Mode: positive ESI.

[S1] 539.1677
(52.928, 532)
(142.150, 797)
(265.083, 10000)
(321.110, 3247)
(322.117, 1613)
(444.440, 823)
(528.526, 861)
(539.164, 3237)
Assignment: Tentative formulas, best first: C30H28NaO8+, score 0.36. RT 5.3 min.

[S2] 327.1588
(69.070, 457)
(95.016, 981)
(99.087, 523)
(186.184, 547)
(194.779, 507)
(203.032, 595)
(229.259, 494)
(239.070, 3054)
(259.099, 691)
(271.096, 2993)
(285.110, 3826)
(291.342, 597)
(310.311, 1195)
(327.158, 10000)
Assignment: Mass differences fit C4H8 to 271.096. RT 6.9 min.

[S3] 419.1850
(107.049, 1027) [C7H7O+]
(133.065, 10000) [C9H9O+]
(157.064, 367)
(198.068, 2800) [C13H10O2+•]
(199.075, 1688) [C13H11O2+]
(210.068, 332)
(225.091, 968) [C15H13O2+]
(227.107, 3604) [C15H15O2+]
(239.106, 392)
(251.105, 419)
(269.116, 434)
(383.164, 1035) [C26H23O3+ (loss of 2 H2O)]
(401.174, 1859) [C26H25O4+ (loss of H2O)]
(419.185, 1035) [precursor]
Assignment: Best ion formula, uncertain: C26H27O5+. RT 6.9 min.

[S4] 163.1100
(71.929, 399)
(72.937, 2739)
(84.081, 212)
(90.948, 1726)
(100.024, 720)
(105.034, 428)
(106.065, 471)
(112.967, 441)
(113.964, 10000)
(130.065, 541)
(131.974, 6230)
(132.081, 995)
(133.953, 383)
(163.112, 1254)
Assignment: No annotation. RT 7.0 min.

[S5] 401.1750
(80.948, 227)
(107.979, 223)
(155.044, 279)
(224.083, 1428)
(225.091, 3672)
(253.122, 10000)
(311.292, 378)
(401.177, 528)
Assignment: Tentative formulas, best first: C26H25O4+, score 0.86. Assuming C26H25O4+: assigned ions: 253.122 C17H17O2+, 225.091 C15H13O2+. RT 7.0 min.

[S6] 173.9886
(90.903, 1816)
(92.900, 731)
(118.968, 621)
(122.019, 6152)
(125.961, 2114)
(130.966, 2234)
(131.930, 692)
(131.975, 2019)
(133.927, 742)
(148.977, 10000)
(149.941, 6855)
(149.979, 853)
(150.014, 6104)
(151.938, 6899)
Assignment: Likely inorganic or metal-containing ion. RT 12.2 min.

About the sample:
Mass spectrometer: Q Exactive
Study design: Reference standards of bile acids and related lipids were analysed by LC-MS/MS to build a spectral library. Runs are individual standards, standard mixes, blanks and washes, so no biological comparison is designed.
Run type: standard
Method: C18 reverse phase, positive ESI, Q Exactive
Project: ONR Primary Bile acids
Tags: GNPS, Metabolomics, Bile acids
Repository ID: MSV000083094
